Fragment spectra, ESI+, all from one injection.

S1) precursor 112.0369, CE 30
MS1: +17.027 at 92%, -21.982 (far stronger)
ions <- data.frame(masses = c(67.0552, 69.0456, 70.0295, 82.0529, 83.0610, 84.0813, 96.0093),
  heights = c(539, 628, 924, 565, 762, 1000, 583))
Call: Ion formula probably C3H7NNaO2+. Another ion of the same compound would help confirm this. Observed at 1.2 min.

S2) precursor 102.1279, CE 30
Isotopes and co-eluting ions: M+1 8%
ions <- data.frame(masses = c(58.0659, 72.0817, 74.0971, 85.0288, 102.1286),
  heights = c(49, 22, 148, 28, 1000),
  ion = c("C3H8N+ (C3H8 lost)", "C4H10N+ (C2H6 lost)", "C4H12N+ (C2H4 lost)", NA, "precursor"))
Call: [M+H]+ of C6H15N, probably Triethylamine, CCN(CC)CC. Observed at 1.7 min.
Candidates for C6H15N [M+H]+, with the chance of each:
Triethylamine, CCN(CC)CC: 77%
something else: 23%

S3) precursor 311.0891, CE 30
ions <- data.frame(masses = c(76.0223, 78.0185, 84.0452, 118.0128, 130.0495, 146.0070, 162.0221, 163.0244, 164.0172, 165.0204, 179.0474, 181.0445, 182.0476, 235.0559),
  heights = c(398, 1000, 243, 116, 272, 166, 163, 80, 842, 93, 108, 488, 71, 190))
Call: Neutral losses: C5H8O4 to 179.0474. By mass alone: 84.0452 C4H6NO+. Possible markers: 84.0452 (glutamate or glutamine fragment). Formula: undetermined. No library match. Observed at 1.6 min.

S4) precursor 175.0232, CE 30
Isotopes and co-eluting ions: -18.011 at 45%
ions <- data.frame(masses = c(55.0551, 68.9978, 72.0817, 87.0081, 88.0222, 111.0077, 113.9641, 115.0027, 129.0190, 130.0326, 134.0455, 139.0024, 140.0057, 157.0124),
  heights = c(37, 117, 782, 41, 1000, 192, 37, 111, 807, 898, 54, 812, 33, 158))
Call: The ion is C6H7O6+. Possibly formed in the source. Some main peaks are unassigned, so the spectrum may be mixed. Observed at 1.8 min.

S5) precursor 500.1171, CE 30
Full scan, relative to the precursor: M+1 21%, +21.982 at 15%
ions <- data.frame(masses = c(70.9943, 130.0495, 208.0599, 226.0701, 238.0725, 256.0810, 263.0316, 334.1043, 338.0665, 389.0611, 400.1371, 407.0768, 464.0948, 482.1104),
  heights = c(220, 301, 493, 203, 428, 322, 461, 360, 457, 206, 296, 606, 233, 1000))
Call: Neutral losses: H2O to 482.1104, C6H10O5 to 338.0665. Formula: undetermined. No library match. Observed at 1.9 min.

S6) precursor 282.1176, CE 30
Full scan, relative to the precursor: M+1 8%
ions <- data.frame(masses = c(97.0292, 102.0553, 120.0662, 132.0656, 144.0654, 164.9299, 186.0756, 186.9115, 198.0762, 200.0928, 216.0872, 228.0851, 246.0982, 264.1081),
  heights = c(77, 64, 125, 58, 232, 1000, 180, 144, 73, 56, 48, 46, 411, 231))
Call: Ion C10H20NO8+, likely [M+H]+ of C10H19NO8; structure open. Observed at 1.3 min.

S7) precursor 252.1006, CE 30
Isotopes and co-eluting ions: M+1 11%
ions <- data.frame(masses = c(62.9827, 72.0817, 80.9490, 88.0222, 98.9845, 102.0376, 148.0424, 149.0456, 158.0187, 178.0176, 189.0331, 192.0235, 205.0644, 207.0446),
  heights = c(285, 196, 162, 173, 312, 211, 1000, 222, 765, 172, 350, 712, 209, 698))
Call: Neutral losses: C2H7N to 207.0446. Formula: undetermined. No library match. Observed at 1.5 min.

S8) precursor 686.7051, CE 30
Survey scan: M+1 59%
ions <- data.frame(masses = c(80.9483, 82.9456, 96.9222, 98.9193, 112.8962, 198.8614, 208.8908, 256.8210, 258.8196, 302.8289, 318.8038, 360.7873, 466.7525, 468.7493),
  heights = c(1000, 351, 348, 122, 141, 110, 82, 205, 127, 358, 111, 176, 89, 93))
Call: Likely inorganic or metal-containing ion. Observed at 1.1 min.

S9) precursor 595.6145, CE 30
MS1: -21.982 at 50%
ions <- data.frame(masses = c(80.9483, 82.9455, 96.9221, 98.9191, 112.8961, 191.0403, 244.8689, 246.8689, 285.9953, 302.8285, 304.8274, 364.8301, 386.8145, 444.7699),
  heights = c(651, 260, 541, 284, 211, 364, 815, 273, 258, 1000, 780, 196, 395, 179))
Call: Likely inorganic or metal-containing ion. Observed at 1.2 min.

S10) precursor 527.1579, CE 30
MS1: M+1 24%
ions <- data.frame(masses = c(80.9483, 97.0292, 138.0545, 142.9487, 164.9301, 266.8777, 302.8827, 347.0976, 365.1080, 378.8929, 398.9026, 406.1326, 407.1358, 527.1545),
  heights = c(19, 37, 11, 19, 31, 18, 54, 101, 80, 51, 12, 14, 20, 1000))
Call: Neutral losses: C6H10O5 to 365.1080, C6H12O6 to 347.0976. By mass alone: 97.0292 C5H5O2+. Formula: undetermined. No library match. Observed at 1.4 min.

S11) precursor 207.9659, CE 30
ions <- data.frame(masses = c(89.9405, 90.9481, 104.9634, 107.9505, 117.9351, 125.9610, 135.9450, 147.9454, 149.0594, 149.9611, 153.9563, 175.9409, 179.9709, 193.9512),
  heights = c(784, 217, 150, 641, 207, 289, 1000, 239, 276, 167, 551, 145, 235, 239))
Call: Likely inorganic or metal-containing ion. Observed at 0.2 min.

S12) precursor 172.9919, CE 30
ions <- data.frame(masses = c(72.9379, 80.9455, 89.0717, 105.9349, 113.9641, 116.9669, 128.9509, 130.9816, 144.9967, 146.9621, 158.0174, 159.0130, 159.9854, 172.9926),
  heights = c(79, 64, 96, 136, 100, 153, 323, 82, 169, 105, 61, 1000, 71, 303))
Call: Likely inorganic or metal-containing ion. Observed at 0.9 min.

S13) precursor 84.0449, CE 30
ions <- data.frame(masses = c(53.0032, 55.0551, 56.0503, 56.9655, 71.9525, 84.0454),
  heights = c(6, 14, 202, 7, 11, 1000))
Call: Neutral losses: CO to 56.0503. By mass alone: 56.0503 C3H6N+. Formula: undetermined. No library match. Observed at 0.4 min.

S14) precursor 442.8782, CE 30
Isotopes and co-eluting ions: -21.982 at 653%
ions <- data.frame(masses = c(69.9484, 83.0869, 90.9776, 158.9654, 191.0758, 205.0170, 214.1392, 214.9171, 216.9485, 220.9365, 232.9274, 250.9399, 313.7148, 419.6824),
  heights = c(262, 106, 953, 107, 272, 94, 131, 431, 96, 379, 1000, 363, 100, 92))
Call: Likely inorganic or metal-containing ion. Observed at 1.0 min.

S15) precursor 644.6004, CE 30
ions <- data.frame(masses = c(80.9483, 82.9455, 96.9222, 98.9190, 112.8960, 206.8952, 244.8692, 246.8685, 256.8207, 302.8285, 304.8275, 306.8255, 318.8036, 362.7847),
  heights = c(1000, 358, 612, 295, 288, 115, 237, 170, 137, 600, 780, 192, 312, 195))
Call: Likely inorganic or metal-containing ion. Observed at 1.1 min.

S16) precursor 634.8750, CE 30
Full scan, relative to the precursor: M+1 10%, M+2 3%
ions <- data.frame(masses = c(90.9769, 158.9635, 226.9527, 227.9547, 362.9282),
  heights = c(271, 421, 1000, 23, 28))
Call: Likely inorganic or metal-containing ion. Observed at 1.1 min.

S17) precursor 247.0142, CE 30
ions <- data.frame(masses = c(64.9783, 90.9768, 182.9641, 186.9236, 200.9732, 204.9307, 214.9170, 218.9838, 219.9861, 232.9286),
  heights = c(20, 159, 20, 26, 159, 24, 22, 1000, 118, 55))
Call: Likely inorganic or metal-containing ion. Observed at 1.1 min.

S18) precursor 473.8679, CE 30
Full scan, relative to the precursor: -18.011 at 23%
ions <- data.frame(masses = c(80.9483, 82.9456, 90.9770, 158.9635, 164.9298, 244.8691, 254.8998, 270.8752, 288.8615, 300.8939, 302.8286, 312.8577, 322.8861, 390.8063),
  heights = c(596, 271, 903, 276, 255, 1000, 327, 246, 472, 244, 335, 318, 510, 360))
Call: Likely inorganic or metal-containing ion. Observed at 1.1 min.

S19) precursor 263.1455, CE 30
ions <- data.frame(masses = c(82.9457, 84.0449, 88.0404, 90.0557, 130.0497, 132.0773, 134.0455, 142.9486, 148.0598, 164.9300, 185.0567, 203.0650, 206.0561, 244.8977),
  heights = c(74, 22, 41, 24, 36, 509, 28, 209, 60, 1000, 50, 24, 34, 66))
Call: The ion is C8H19N6O4+. Some main peaks are unassigned, so the spectrum may be mixed. The spectrum may be mixed. Observed at 1.3 min.

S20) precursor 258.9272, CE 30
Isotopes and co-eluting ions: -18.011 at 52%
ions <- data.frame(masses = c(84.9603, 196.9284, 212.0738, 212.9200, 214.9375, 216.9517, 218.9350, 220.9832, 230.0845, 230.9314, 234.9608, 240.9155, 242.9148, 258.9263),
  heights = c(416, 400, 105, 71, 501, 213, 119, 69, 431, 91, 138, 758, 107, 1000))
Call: Likely inorganic or metal-containing ion. Observed at 1.0 min.

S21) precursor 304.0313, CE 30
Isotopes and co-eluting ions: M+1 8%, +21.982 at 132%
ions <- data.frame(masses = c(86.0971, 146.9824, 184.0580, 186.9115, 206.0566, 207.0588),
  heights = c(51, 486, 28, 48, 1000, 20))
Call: Neutral losses: H3PO4 to 206.0566. By mass alone: 86.0971 C5H12N+. Formula: undetermined. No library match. Observed at 1.2 min.

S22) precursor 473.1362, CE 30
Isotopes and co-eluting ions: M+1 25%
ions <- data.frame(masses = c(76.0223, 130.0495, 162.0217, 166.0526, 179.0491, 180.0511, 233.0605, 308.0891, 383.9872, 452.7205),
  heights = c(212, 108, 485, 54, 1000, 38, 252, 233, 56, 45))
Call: Tentative formulas, best first: C23H25N2O7S+ (82% of fragment height). If right, neutral C23H24N2O7S, [M+H]+. Under C23H25N2O7S+: main product ions: 130.0495 C5H8NO3+, 76.0223 C2H6NS+. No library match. Observed at 1.7 min.

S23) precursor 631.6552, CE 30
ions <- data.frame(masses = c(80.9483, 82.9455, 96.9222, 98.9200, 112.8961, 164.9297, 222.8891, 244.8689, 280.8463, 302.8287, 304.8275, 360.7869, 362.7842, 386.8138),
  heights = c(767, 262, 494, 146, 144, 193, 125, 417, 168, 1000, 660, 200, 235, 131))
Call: Likely inorganic or metal-containing ion. Observed at 1.1 min.

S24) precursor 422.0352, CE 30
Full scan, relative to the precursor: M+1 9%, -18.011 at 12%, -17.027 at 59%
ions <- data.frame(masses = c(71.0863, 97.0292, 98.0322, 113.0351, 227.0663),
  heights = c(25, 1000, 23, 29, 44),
  ion = c(NA, "C5H5O2+", NA, NA, "C9H11N2O5+ (*CC1OC(n2ccc(=O)[nH]c2=O)C(O)C1O)"))
Call: [M+NH4]+ of C9H14N2O12P2, probably Uridine 5'-diphosphate, O=c1ccn(C2OC(COP(=O)(O)OP(=O)(O)O)C(O)C2O)c(=O)[nH]1. Observed at 1.5 min.
Candidates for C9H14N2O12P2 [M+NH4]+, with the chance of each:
Uridine 5'-diphosphate, O=c1ccn(C2OC(COP(=O)(O)OP(=O)(O)O)C(O)C2O)c(=O)[nH]1: 87%
something else: 13%

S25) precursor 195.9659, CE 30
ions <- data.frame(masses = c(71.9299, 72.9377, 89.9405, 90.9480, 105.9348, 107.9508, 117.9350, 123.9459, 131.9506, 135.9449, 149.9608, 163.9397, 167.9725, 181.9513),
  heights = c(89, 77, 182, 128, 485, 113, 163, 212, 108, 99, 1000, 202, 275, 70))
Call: Likely inorganic or metal-containing ion. Observed at 0.9 min.

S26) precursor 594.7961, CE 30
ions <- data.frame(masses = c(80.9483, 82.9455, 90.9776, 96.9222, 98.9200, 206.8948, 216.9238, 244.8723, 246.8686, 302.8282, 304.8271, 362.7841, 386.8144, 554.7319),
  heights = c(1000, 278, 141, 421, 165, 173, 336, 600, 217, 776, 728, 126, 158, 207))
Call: Likely inorganic or metal-containing ion. Observed at 1.1 min.

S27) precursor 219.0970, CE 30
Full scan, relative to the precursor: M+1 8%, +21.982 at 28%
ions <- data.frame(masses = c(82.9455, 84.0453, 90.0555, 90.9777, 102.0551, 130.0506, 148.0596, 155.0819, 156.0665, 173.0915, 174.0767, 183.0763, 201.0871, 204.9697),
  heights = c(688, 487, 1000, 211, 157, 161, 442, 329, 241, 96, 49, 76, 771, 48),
  ion = c(NA, "C4H6NO+", "C3H8NO2+", NA, "C4H8NO2+", "C5H8NO3+ (C3H7NO2 lost)", NA, "C7H11N2O2+ (CH2O2 + H2O lost)", "C7H10NO3+ (CH5NO2 lost)", NA, "C7H12NO4+ (CH3NO lost)", "C8H11N2O3+ (2 H2O lost)", "C8H13N2O4+ (H2O lost)", NA))
Call: [M+H]+ of C8H14N2O5; a weak lead is r-glutamyl alanine, CC(NC(=O)C(N)CCC(=O)O)C(=O)O or something close to it. Class: Carboxylic acids and derivatives. Observed at 1.4 min.
Candidates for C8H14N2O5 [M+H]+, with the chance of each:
r-glutamyl alanine, CC(NC(=O)C(N)CCC(=O)O)C(=O)O: 62%
Alanine glutamate, CC(N)C(=O)NC(CCC(=O)O)C(=O)O: 4%
something else: 34%

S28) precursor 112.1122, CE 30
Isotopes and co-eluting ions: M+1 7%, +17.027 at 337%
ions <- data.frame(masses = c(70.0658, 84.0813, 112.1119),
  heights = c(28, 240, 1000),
  ion = c("C4H8N+ (C3H6 lost)", "C5H10N+ (C2H4 lost)", "precursor"))
Call: The ion is C7H14N+. Possibly formed in the source. Observed at 1.1 min.

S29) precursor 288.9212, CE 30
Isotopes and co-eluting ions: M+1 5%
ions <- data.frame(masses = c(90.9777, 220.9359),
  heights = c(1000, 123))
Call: Likely inorganic or metal-containing ion. A better scan would help confirm this. Observed at 1.1 min.

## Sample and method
Sample origin: Homo sapiens
Instrument: Agilent 6545 QTOF
Preparation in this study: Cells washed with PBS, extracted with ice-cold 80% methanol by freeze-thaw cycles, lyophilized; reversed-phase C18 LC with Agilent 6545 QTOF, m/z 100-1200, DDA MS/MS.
Sample: material: breast cancer cells; extract: 80% methanol; strain: MDA-MB-231; genotype: KDM2B knockdown (shKDM2B); chromatography: Reversed phase; Agilent InfityLab Poroshell 120 SB-C18 (100 x 2.1mm, 2.7um)
Study: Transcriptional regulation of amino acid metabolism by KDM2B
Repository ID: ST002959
